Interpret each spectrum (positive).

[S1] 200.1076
Major: 109.052 200.107 [C13H14NO+ precursor]. Minor: 106.066 [C7H8N+ (loss of C6H6O)] 107.073 108.045 [C6H6NO+ (loss of C7H8)] 110.055 185.084.
Result: [M+H]+ of C13H13NO; a weak lead is 3-(4-methylanilino)phenol, Cc1ccc(Nc2cccc(O)c2)cc1 or something close to it. Likely class: Benzene and substituted derivatives. Estimated probability 0.51. Retention 303 s.

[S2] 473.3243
Major: 473.324 [C27H46NaO5+ precursor]. Minor: 95.086 [C7H11+] 107.086 [C8H11+] 109.102 [C8H13+] 121.102 [C9H13+] 125.095 133.100 135.118 [C10H15+] 145.103 [C11H13+] 147.117 [C11H15+] 149.097 [C10H13O+] 157.103 [C12H13+] 159.117 161.133 [C12H17+] 163.112 [C11H15O+] 203.142 227.130 [C12H19O4+] 261.110 [C13H18NaO4+] 273.223 [C19H29O+] 414.335 471.242 471.309.
Result: Best ion formula, uncertain: C27H46NaO5+. Another ion of the same compound would help confirm this. Estimated probability 0.77. Retention 299 s.

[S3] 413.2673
Major: 413.268 [C24H38NaO4+ precursor]. Minor: 107.086 [C8H11+] 109.102 [C8H13+] 133.101 145.102 [C11H13+] 147.118 [C11H15+] 159.118 [C12H15+] 161.133 [C12H17+] 215.180 309.260 310.262 311.266 337.253 355.262 356.266 357.279 392.249 392.751 393.252 401.254 401.756 411.223.
Result: C24H38NaO4+; most likely C24H38O4 as [M+Na]+. No structure assigned. Likely class: Steroids and steroid derivatives. A better scan would help confirm this. Estimated probability 0.71. Retention 336 s.
Chance of each structure for C24H38O4 [M+Na]+: 0.18 12-Ketolithocholic acid, CC(CCC(=O)O)C1CCC2C3CCC4CC(O)CCC4(C)C3CC(=O)C12C; 0.12 Apocholic acid, CC(CCC(=O)O)C1CCC2=C3CCC4CC(O)CCC4(C)C3CC(O)C21C; 0.09 3beta,6beta-Dihydroxychol-4-en-24-oic Acid, CC(CCC(=O)O)C1CCC2C3CC(O)C4=CC(O)CCC4(C)C3CCC12C; 0.04 CC(CCC(=O)O)C1CCC2C3CC(=O)C4CC(O)CCC4(C)C3CCC12C; 0.03 3beta-Hydroxy-11-oxo-5beta-cholan-24-oic Acid, CC(CCC(=O)O)C1CCC2C3CCC4CC(O)CCC4(C)C3C(=O)CC12C; 0.54 other

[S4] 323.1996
Major: 137.001 [C3H6O4P+]. Minor: 109.006 [C2H6O3P+] 138.978 [C2H4O5P+] 155.012 167.086 195.081 [C7H16O4P+] 223.076 251.073.
Result: Tentatively butyl 3-dibutoxyphosphorylpropanoate, CCCCOC(=O)CCP(=O)(OCCCC)OCCCC (C15H31O5P, [M+H]+). Likely class: Organic phosphonic acids and derivatives. Estimated probability 0.68. Retention 386 s.
Chance of each structure for C15H31O5P [M+H]+: 0.68 butyl 3-dibutoxyphosphorylpropanoate, CCCCOC(=O)CCP(=O)(OCCCC)OCCCC; 0.32 other

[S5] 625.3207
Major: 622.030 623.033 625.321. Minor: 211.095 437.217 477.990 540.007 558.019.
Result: Ion formula C30H50NaO12+; adduct and structure open. Another ion of the same compound would help confirm this. Some main peaks are unassigned, so the spectrum may be mixed. Retention 346 s.

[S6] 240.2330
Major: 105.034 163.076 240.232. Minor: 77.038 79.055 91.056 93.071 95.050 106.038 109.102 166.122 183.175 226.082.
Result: Ion formula C15H30NO+; adduct and structure open. A better scan would help confirm this. Retention 310 s.

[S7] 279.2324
Major: 81.071 [C6H9+] 93.070 [C7H9+] 95.086 [C7H11+] 107.086 [C8H11+] 109.103 [C8H13+] 147.117 [C11H15+] 277.179. Minor: 79.055 [C6H7+] 91.055 [C7H7+] 105.071 [C8H9+] 119.085 [C9H11+] 121.102 [C9H13+] 123.118 [C9H15+] 131.086 [C10H11+] 133.103 [C10H13+] 135.083 135.117 [C10H15+] 147.079 149.095 [C10H13O+] 159.116 190.111 279.233 [C18H31O2+ precursor].
Result: Best ion formula, uncertain: C18H31O2+. Estimated probability 0.80. Retention 320 s.

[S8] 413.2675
Major: 413.268 [C24H38NaO4+ precursor]. Minor: 107.086 [C8H11+] 121.102 [C9H13+] 133.102 [C10H13+] 135.117 145.101 [C11H13+] 147.118 [C11H15+] 159.119 [C12H15+] 161.134 [C12H17+] 199.149 215.182 [C16H23+] 309.258 355.265 356.268 357.273 392.250 392.751 393.252 401.254 401.757 402.255 411.221.
Result: Tentatively 12-Ketolithocholic acid, CC(CCC(=O)O)C1CCC2C3CCC4CC(O)CCC4(C)C3CC(=O)C12C (C24H38O4, [M+Na]+). Likely class: Steroids and steroid derivatives. Estimated probability 0.54. Retention 338 s.
Chance of each structure for C24H38O4 [M+Na]+: 0.54 12-Ketolithocholic acid, CC(CCC(=O)O)C1CCC2C3CCC4CC(O)CCC4(C)C3CC(=O)C12C; 0.11 3a,7k-chenodeoxy-cholic-acid, CC(CCC(=O)O)C1CCC2C3C(=O)CC4CC(O)CCC4(C)C3CCC12C; 0.04 7beta-Hydroxy-12-oxo-5beta-cholan-24-oic Acid, CC(CCC(=O)O)C1CCC2C3C(O)CC4CCCCC4(C)C3CC(=O)C12C; 0.31 other

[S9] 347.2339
Major: 149.071 [C8H9N2O+] 175.088 [C10H11N2O+] 218.082 [C12H12NO3+] 221.093 [C11H13N2O3+] 287.213 [C18H27N2O+ (loss of C2H4O2)] 347.234 [C20H31N2O3+ precursor]. Minor: 123.056 [C6H7N2O+] 130.066 [C9H8N+] 136.063 146.061 [C9H8NO+] 158.061 [C10H8NO+] 159.068 161.071 [C9H9N2O+] 176.091 192.066 [C10H10NO3+] 209.093 [C10H13N2O3+] 219.083 244.207 [C17H26N+] 270.186 [C18H24NO+ (loss of C2H7NO2)] 288.215 329.224 [C20H29N2O2+ (loss of H2O)] 330.208 [C20H28NO3+ (loss of NH3)].
Result: C20H31N2O3+; most likely C20H30N2O3 as [M+H]+. No structure assigned. A better scan would help confirm this. Estimated probability 0.70. Retention 314 s.

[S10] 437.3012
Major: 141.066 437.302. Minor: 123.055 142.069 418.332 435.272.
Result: Tentative formulas, best first: C24H41N2O5+, score 0.09. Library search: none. Retention 301 s.

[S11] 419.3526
Major: 95.086 [C7H11+] 109.102 [C8H13+] 119.086 [C9H11+] 121.101 [C9H13+] 133.101 [C10H13+] 135.118 [C10H15+] 145.103 [C11H13+] 147.118 [C11H15+] 149.133 [C11H17+] 159.117 [C12H15+] 161.133 [C12H17+] 163.150 [C12H19+] 169.102 [C13H13+] 173.133 [C13H17+] 187.149 [C14H19+] 215.181 [C16H23+] 225.165 [C17H21+] 251.180 255.211 381.316 383.331 [C27H43O+ (loss of 2 H2O)] 399.326.
Result: Ion formula C27H47O3+; adduct and structure open. Likely class: Steroids and steroid derivatives. Estimated probability 1.00. Retention 351 s.
Chance of each structure for C27H46O3 [M+H]+: 0.16 cholest-5-ene-3beta,7alpha,26-triol, CC(CO)CCCC(C)C1CCC2C3C(O)C=C4CC(O)CCC4(C)C3CCC12C; 0.04 24S,25-dihydroxycholesterol, CC(CCC(O)C(C)(C)O)C1CCC2C3CC=C4CC(O)CCC4(C)C3CCC12C; 0.04 7alpha,25-dihydroxycholesterol, CC(CCCC(C)(C)O)C1CCC2C3C(O)C=C4CC(O)CCC4(C)C3CCC12C; 0.04 24,26-dihydroxycholesterol, CC(CO)C(O)CCC(C)C1CCC2C3CC=C4CC(O)CCC4(C)C3CCC12C; 0.03 16alpha,27-dihydroxycholesterol, CC(CO)CCCC(C)C1C(O)CC2C3CC=C4CC(O)CCC4(C)C3CCC21C; 0.69 other

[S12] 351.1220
Major: 351.122 [C19H20NaO5+ precursor]. Minor: 91.055 [C7H7+] 93.071 [C7H9+] 95.050 [C6H7O+] 95.086 [C7H11+] 97.067 [C6H9O+] 119.085 121.102 [C9H13+] 133.102 [C10H13+] 135.119 [C10H15+] 137.099 151.111 165.091 [C10H13O2+] 191.142 207.103 [C12H15O3+] 277.221 311.191 349.198 349.227.
Result: Ion formula C19H20NaO5+; adduct and structure open. Another ion of the same compound would help confirm this. Estimated probability 0.96. Retention 377 s.

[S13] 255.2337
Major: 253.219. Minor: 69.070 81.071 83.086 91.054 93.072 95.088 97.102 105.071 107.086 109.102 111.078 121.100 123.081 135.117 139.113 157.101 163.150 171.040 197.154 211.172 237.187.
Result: Ion formula C16H31O2+; adduct and structure open. Some main peaks are unassigned, so the spectrum may be mixed. Retention 375 s.

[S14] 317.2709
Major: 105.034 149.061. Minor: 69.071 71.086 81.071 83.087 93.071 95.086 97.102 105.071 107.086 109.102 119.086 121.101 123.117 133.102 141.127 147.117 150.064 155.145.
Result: C18H37O4+; most likely C18H36O4 as [M+H]+. No structure assigned. Retention 371 s.

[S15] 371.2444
Major: 95.087 [C7H11+] 97.102 [C7H13+] 105.070 [C8H9+] 107.086 [C8H11+] 119.086 [C9H11+] 121.102 [C9H13+] 125.097 [C8H13O+] 133.101 [C10H13+] 135.119 [C10H15+] 145.099 147.117 [C11H15+] 159.118 [C12H15+] 161.135 173.134 [C13H17+] 175.149 [C13H19+] 187.150 [C14H19+] 213.167 337.207 355.214 [C19H31O6+ (loss of CH4)] 355.258 369.262. Minor: 163.148 [C12H19+].
Result: Best ion formula, uncertain: C20H35O6+. A better scan would help confirm this. Estimated probability 0.82. Retention 369 s.

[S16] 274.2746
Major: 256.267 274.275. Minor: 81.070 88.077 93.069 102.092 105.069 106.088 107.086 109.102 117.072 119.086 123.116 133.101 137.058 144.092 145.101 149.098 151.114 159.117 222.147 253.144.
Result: Best ion formula, uncertain: C16H36NO2+. A better scan would help confirm this. Retention 315 s.

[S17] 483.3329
Major: 401.307 [C26H41O3+ (loss of CH6O4)] 429.302 [C27H41O4+ (loss of 3 H2O)] 430.308 447.312 [C27H43O5+ (loss of 2 H2O)] 448.316 465.322 [C27H45O6+ (loss of H2O)] 481.264 481.318. Minor: 93.072 [C7H9+] 95.086 [C7H11+] 107.086 [C8H11+] 109.102 [C8H13+] 125.096 [C8H13O+] 135.118 [C10H15+] 147.116 [C11H15+] 149.097 [C10H13O+] 149.133 [C11H17+] 319.232 402.310 411.288 [C27H39O3+ (loss of H8O4)] 419.317 [C26H43O4+ (loss of CH2O2 + H2O)] 466.326.
Result: Best ion formula, uncertain: C27H47O7+. Estimated probability 0.80. Retention 377 s.

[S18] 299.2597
Major: 81.071 [C6H9+] 83.087 [C6H11+] 85.101 [C6H13+] 93.070 [C7H9+] 95.086 [C7H11+] 97.101 [C7H13+] 105.071 [C8H9+] 107.086 [C8H11+] 109.102 [C8H13+] 119.086 [C9H11+] 121.102 [C9H13+] 123.117 [C9H15+] 133.103 [C10H13+] 135.118 [C10H15+] 141.130 147.118 [C11H15+] 245.229 [C18H29+ (loss of 3 H2O)]. Minor: 91.055 [C7H7+] 97.065 [C6H9O+] 149.132 [C11H17+] 155.144 [C10H19O+] 161.133 [C12H17+].
Result: A weak lead: FA 16:1;O ethyl ester, C18H34O3, [M+H]+. Estimated probability 0.56. Retention 363 s.

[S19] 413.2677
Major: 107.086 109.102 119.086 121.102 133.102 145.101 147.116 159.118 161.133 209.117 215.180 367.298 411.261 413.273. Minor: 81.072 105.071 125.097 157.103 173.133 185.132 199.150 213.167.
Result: Small ions: 159.118 C12H15+, 133.102 C10H13+, 121.102 C9H13+, 81.072 C6H9+. No confident formula. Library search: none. Retention 327 s.

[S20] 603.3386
Major: 125.096 [C8H13O+] 171.102 [C9H15O3+] 189.113 [C9H17O4+] 227.129 [C12H19O4+] 397.224 [C21H33O7+] 415.234 [C21H35O8+]. Minor: 97.102 [C7H13+] 153.092 [C9H13O2+] 190.117 228.132 245.139 [C12H21O5+] 379.213 [C21H31O6+] 398.226 416.238 549.307 [C30H45O9+ (loss of 3 H2O)] 567.318 [C30H47O10+ (loss of 2 H2O)] 568.321 585.328 [C30H49O11+ (loss of H2O)] 586.332.
Result: Best ion formula, uncertain: C30H51O12+. Retention 346 s.

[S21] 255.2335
Major: 253.217. Minor: 79.056 [C6H7+] 81.070 [C6H9+] 93.071 [C7H9+] 95.049 [C6H7O+] 95.086 [C7H11+] 97.066 [C6H9O+] 97.101 [C7H13+] 105.069 [C8H9+] 107.086 [C8H11+] 109.065 [C7H9O+] 109.102 [C8H13+] 111.081 [C7H11O+] 121.101 [C9H13+] 133.100 [C10H13+] 135.117 [C10H15+] 139.114 [C9H15O+] 147.118 149.133 211.169 [C13H23O2+ (loss of C3H8)] 223.173 237.187.
Result: Ion formula C16H31O2+; adduct and structure open. Estimated probability 1.00. Retention 376 s.

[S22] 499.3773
Major: 499.378 [C30H52NaO4+ precursor]. Minor: 95.085 105.034 [C7H5O+] 119.087 [C9H11+] 121.100 125.097 [C8H13O+] 133.098 135.118 [C10H15+] 149.096 [C10H13O+] 161.136 163.077 [C10H11O2+] 261.134 313.217 [C19H30NaO2+] 325.278 [C20H37O3+] 385.309 415.323 416.326 469.367 [C29H50NaO3+ (loss of CH2O)] 470.374 496.314 497.322 497.360.
Result: Best ion formula, uncertain: C30H52NaO4+. The call may need more than this one scan. Estimated probability 0.66. Retention 393 s.

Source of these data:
Species: Homo sapiens
Mass spectrometer: impact
Sample metadata: material: feces; method: C18 reverse phase, positive ESI, Bruker Maxis Impact; extract: methanol-water (1:1); clinical group: healthy
Study: SEED Grants - - Fecal
